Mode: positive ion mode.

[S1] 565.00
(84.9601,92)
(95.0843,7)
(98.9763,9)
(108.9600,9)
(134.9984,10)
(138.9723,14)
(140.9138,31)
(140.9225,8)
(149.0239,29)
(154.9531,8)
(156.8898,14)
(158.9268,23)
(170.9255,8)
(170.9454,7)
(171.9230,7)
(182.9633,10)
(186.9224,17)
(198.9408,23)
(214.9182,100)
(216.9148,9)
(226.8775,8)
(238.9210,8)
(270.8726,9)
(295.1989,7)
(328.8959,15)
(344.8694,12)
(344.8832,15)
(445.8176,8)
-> Likely inorganic or metal-containing ion. Eluted at 60 s.

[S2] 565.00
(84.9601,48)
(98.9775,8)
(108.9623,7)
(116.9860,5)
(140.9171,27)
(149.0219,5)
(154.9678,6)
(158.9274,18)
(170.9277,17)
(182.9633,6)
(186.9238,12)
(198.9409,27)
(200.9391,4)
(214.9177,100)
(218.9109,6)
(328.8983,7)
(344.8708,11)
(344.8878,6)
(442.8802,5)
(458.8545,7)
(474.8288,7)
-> Likely inorganic or metal-containing ion. Eluted at 61 s.

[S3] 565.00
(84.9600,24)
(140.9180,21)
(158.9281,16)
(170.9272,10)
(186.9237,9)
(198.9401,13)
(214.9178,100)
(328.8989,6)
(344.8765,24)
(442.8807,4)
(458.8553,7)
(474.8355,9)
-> Likely inorganic or metal-containing ion. Eluted at 63 s.

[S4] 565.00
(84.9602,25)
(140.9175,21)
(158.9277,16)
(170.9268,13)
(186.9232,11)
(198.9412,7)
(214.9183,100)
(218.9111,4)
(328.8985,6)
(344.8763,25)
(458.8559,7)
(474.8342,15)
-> Likely inorganic or metal-containing ion. Eluted at 64 s.

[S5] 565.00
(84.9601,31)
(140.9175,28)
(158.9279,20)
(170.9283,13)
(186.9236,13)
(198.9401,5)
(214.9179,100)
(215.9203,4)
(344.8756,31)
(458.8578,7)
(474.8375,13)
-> Likely inorganic or metal-containing ion. Eluted at 66 s.

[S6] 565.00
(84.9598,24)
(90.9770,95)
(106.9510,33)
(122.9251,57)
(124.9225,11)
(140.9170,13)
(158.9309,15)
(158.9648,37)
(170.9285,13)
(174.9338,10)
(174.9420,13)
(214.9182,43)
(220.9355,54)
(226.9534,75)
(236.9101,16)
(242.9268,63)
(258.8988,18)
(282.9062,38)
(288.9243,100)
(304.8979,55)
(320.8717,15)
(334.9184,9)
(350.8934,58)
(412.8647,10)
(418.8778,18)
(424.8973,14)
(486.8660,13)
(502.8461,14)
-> Likely inorganic or metal-containing ion. Eluted at 67 s.

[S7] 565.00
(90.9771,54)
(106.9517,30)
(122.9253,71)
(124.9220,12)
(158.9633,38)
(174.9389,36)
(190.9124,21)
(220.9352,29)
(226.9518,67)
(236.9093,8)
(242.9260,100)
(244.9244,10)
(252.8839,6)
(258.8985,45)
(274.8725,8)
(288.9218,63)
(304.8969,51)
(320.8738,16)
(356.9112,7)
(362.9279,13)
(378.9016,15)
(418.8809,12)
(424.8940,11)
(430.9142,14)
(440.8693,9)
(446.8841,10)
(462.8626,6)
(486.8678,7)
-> Likely inorganic or metal-containing ion. Eluted at 68 s.

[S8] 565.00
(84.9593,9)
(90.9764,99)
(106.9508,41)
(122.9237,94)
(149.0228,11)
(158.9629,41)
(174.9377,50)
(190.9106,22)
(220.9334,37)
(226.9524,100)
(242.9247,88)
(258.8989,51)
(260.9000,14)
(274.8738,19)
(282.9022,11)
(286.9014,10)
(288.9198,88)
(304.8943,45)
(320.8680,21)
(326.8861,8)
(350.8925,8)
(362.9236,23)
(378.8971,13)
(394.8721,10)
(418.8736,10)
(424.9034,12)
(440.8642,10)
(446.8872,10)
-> Likely inorganic or metal-containing ion. Eluted at 69 s.

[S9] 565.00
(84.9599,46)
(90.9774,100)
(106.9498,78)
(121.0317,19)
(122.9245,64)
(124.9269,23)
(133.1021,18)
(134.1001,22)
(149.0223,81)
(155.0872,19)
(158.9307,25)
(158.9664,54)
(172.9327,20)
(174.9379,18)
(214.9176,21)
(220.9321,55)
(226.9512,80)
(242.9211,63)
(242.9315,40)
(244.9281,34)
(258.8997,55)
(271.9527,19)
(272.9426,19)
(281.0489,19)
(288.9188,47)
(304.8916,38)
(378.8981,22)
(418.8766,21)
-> Likely inorganic or metal-containing ion. Eluted at 71 s.

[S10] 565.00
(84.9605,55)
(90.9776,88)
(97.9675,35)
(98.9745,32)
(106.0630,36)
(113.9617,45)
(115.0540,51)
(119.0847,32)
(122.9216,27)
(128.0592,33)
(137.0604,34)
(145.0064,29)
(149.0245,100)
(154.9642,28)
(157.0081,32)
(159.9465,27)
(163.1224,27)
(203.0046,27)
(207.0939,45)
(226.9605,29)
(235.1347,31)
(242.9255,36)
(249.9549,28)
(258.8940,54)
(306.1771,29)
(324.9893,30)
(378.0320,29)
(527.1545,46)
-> Likely inorganic or metal-containing ion. This scan alone may not settle the call. Eluted at 72 s.

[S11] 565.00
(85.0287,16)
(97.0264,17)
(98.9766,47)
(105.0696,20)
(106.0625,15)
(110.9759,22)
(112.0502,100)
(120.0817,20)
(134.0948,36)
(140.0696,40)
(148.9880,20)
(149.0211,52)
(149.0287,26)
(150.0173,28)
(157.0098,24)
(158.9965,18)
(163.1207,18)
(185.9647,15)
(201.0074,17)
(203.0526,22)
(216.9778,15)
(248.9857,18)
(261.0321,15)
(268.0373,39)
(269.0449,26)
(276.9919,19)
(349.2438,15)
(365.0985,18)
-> Likely inorganic or metal-containing ion. This scan alone may not settle the call. Eluted at 73 s.

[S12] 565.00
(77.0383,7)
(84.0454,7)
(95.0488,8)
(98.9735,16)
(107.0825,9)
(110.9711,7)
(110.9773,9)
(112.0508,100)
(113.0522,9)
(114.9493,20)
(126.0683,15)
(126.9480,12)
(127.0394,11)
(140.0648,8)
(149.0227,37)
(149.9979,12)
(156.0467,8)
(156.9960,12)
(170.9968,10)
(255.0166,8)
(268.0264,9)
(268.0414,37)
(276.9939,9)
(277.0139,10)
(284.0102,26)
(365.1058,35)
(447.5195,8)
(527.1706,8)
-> Likely inorganic or metal-containing ion. This scan alone may not settle the call. Eluted at 75 s.

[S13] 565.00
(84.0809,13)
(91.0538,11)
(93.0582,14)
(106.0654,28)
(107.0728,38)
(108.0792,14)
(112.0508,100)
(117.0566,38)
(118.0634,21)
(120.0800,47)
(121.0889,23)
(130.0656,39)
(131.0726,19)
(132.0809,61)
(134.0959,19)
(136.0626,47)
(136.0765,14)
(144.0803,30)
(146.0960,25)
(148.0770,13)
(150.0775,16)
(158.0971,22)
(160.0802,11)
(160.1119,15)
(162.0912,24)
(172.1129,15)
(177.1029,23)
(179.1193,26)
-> Likely inorganic or metal-containing ion. This scan alone may not settle the call. Eluted at 76 s.

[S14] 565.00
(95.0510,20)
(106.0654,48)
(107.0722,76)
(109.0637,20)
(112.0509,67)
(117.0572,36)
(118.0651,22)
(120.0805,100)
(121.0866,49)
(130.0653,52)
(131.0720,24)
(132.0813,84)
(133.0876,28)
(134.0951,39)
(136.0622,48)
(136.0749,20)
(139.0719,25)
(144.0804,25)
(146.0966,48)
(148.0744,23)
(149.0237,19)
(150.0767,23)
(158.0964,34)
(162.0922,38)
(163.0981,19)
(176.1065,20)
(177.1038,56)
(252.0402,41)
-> Likely inorganic or metal-containing ion. This scan alone may not settle the call. Eluted at 78 s.

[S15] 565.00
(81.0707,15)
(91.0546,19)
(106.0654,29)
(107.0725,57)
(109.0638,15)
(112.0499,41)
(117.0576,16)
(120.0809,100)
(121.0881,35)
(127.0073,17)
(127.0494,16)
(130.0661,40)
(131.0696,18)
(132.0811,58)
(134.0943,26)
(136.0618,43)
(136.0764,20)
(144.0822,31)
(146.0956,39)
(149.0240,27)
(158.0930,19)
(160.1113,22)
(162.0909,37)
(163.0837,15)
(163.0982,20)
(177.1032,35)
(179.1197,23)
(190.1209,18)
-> Likely inorganic or metal-containing ion. This scan alone may not settle the call. Eluted at 79 s.

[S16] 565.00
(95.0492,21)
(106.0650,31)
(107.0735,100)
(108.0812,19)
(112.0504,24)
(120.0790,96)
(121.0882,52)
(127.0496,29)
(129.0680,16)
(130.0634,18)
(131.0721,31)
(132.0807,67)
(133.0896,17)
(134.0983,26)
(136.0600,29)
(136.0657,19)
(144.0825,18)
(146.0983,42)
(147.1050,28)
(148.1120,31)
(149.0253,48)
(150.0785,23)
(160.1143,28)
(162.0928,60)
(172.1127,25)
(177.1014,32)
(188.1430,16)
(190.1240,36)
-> Likely inorganic or metal-containing ion. This scan alone may not settle the call. Eluted at 80 s.

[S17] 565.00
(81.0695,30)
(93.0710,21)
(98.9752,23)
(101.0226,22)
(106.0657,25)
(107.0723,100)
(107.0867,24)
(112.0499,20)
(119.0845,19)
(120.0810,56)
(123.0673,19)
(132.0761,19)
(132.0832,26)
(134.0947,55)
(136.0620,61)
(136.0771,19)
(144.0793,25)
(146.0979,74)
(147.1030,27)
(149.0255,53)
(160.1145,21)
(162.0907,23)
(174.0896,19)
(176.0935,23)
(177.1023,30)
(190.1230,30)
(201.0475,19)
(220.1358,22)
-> Likely inorganic or metal-containing ion. This scan alone may not settle the call. Eluted at 81 s.

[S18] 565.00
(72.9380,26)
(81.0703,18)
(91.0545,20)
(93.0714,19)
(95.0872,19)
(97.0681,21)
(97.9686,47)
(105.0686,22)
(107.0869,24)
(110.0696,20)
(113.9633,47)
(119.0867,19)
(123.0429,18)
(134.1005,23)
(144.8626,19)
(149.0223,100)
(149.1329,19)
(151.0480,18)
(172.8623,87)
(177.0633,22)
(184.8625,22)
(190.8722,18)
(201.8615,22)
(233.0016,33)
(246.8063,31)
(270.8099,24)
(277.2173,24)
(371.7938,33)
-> Likely inorganic or metal-containing ion. This scan alone may not settle the call. Eluted at 1207 s.

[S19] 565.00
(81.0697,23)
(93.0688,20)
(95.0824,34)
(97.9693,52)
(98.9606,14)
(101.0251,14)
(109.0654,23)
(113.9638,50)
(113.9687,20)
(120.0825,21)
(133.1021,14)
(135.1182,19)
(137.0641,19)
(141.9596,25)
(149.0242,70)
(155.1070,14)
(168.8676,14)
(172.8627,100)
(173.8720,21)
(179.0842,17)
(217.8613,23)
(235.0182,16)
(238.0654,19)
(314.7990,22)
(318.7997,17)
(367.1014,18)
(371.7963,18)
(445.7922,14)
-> Likely inorganic or metal-containing ion. This scan alone may not settle the call. Eluted at 1208 s.

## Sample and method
Species: Actinobacteria
MS platform: Xevo G2 Q-Tof
Study design: Marine actinobacteria isolate A07A1 was obtained from marine biota and examined for antibiofilm activity.
Method: Xevo G2 Q-Tof
Project: A07A1 Actinobacteria as Antibiofilm
